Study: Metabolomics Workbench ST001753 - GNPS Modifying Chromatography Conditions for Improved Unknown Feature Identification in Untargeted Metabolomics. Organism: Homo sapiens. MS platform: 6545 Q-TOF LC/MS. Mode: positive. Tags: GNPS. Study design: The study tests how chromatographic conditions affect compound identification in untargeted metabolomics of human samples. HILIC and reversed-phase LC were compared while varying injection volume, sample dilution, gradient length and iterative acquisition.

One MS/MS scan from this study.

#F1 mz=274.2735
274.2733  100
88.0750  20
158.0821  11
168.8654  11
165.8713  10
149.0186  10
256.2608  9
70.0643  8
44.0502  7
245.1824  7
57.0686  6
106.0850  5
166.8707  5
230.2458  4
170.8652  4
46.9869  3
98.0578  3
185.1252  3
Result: Likely formula C16H35NO2 ([M+H]+, ion C16H36NO2+).
